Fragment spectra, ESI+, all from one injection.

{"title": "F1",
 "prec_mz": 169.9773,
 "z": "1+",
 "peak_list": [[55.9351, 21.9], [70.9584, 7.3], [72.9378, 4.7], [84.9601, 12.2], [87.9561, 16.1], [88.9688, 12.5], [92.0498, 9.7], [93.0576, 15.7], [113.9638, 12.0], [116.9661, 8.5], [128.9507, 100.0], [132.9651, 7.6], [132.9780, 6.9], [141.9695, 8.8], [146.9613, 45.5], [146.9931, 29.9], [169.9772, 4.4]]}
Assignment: Likely inorganic or metal-containing ion. RT = 0.3 min

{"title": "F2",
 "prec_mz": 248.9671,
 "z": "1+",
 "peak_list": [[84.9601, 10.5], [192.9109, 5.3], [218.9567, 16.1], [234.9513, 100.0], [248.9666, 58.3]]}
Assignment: Likely inorganic or metal-containing ion. RT = 0.3 min

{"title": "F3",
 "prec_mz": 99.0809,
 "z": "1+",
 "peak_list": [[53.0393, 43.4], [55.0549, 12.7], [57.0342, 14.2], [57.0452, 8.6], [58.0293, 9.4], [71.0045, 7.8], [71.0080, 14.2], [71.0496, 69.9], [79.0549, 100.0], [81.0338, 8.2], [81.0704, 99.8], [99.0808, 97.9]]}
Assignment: Ion formula C6H11O+; adduct and structure open. RT = 0.0 min.
Assigned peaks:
- 53.0393: C4H5+
- 55.0549: C4H7+
- 57.0342: C3H5O+
- 71.0496: C4H7O+
- 81.0704: C6H9+
- 99.0808: precursor

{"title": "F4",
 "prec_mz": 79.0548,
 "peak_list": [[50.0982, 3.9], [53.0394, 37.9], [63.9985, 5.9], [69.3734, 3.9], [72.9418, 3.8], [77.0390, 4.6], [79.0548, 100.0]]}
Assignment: Ion C6H7+, likely [M+H-H2O]+ of C6H8O; structure open. This scan alone may not settle the call. RT = 0.1 min.
Chance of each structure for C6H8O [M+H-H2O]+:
- 2,5-Dimethylfuran, Cc1ccc(C)o1 26%
- something else 74%
Assigned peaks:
- 53.0394: C4H5+
- 79.0548: precursor

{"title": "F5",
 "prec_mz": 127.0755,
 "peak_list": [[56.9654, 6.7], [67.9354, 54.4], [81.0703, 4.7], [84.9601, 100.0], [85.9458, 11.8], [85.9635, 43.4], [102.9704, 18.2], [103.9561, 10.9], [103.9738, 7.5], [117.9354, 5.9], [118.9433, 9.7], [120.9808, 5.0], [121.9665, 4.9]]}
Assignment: Ion formula C7H11O2+; adduct and structure open. This scan alone may not settle the call. Much of the strong signal is not assigned to this ion. RT = 0.2 min

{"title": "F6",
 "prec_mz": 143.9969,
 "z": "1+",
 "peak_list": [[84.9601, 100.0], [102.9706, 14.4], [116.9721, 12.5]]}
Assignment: Likely inorganic or metal-containing ion. RT = 0.3 min

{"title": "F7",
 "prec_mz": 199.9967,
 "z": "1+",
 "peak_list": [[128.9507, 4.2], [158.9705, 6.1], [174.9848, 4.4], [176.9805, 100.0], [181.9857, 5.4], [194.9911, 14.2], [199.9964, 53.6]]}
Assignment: Likely inorganic or metal-containing ion. RT = 0.2 min

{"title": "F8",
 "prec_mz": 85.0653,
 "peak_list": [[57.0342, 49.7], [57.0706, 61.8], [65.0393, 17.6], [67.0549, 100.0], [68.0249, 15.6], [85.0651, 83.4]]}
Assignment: Ion C5H9O+, likely [M+H]+ of C5H8O; structure open. RT = 0.1 min.
Chance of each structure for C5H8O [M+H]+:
- 2-Pentenal, CCC=CC=O 32%
- 2-methylbicyclo[1.1.0]butan-1-ol, CC1C2CC12O 8%
- Ethyl vinyl ketone, C=CC(=O)CC 7%
- pent-3-en-2-one, CC=CC(C)=O 6%
- 3-Methyl-2-butenal, CC(C)=CC=O 6%
- something else 41%
Assigned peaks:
- 57.0342: C3H5O+
- 57.0706: C4H9+
- 67.0549: C5H7+
- 85.0651: precursor

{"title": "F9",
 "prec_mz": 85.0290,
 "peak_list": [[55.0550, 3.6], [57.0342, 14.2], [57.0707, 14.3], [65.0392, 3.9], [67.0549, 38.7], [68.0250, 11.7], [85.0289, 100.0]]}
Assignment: Ion C4H5O2+, likely [M+H]+ of C4H4O2; structure open. RT = 0.1 min

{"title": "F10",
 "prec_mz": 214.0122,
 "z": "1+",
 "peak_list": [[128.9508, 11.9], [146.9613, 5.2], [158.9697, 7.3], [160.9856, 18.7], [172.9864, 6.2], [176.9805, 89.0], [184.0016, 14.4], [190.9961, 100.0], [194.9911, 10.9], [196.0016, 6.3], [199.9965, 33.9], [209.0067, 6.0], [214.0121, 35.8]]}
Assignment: Likely inorganic or metal-containing ion. RT = 0.3 min

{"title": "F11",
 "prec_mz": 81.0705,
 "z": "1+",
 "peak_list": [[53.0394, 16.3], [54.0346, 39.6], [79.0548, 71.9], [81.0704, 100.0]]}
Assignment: Ion formula C6H9+; adduct and structure open. This scan alone may not settle the call. RT = 0.0 min

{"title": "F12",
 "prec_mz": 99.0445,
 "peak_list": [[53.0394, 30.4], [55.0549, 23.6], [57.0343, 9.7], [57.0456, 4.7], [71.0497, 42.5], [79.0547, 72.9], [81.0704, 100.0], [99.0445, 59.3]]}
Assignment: Ion C5H7O2+, likely [M+H]+ of C5H6O2; structure open. RT = 0.1 min

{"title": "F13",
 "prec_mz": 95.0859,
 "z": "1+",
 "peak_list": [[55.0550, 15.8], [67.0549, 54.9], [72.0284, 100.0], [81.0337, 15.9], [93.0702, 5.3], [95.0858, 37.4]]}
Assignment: Ion formula probably C7H11+. RT = 0.2 min

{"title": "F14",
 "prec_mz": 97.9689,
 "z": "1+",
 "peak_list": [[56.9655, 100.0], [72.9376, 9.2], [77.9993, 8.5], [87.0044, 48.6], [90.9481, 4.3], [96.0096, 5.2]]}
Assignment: Likely inorganic or metal-containing ion. RT = 0.2 min

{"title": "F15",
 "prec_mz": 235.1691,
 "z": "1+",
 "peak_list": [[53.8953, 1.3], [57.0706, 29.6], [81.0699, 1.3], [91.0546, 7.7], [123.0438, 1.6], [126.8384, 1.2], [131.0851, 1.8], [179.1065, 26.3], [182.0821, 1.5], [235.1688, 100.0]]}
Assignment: [M+H]+ of C15H22O2; a weak lead is 3,5-Ditert-butyl-4-hydroxybenzaldehyde, CC(C)(C)c1cc(C=O)cc(C(C)(C)C)c1O or something close to it. RT = 0.0 min.
Chance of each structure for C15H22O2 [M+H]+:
- 3,5-Ditert-butyl-4-hydroxybenzaldehyde, CC(C)(C)c1cc(C=O)cc(C(C)(C)C)c1O 43%
- 3,5-Di-tert-butylsalicylaldehyde, CC(C)(C)c1cc(C=O)c(O)c(C(C)(C)C)c1 6%
- something else 51%
Assigned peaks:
- 57.0706: C4H9+
- 81.0699: C6H9+
- 91.0546: C7H7+
- 123.0438: C7H7O2+
- 131.0851: C10H11+
- 179.1065: C11H15O2+
- 235.1688: precursor

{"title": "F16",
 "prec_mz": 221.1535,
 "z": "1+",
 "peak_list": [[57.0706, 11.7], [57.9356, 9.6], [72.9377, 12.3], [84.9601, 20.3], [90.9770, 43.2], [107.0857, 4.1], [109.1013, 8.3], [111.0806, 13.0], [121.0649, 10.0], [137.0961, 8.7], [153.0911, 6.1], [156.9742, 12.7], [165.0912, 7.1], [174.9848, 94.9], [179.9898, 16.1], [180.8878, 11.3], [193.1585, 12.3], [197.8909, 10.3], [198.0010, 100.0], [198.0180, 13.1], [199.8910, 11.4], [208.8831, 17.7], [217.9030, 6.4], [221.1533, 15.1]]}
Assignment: Ion formula C14H21O2+; adduct and structure open. This scan alone may not settle the call. Much of the strong signal is not assigned to this ion. RT = 0.2 min

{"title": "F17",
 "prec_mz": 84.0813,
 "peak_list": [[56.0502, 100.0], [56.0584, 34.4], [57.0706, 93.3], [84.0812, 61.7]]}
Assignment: Ion C5H10N+, likely [M+H]+ of C5H9N; structure open. RT = 0.1 min.
Chance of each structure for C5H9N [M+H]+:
- Pentanenitrile, CCCCC#N 32%
- 2-Methylbutyronitrile, CCC(C)C#N 21%
- Isovaleronitrile, CC(C)CC#N 6%
- 3-methyl-1-azabicyclo[2.1.0]pentane, CC1CN2CC12 6%
- 3-ethyl-2-methyl-2H-azirine, CCC1=NC1C 4%
- something else 31%
Assigned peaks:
- 56.0502: C3H6N+
- 57.0706: C4H9+
- 84.0812: precursor

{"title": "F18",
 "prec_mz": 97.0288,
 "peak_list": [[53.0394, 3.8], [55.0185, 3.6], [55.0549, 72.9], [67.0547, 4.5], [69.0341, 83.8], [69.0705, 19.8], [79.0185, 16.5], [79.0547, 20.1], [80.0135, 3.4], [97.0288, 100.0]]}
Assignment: Ion C5H5O2+, likely [M+H]+ of C5H4O2; structure open. RT = 0.1 min

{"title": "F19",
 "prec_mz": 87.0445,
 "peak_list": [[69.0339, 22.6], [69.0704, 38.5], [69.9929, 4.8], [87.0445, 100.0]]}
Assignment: Ion formula C4H7O2+; adduct and structure open. This scan alone may not settle the call. RT = 0.0 min

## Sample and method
Instrument: Q Exactive Plus
Preparation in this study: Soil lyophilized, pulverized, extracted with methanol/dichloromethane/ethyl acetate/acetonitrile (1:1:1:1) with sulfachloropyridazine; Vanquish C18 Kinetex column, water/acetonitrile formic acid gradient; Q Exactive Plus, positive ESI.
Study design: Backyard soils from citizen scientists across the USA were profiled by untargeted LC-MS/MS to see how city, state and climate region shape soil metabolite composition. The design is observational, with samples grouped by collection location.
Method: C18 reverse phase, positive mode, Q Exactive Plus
Material: backyard soil
State: OK
Setting: city
Extract: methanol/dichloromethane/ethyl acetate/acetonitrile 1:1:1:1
Study: Universtiy of Oklahoma USA soils 2019
Keywords: soil, citizen science
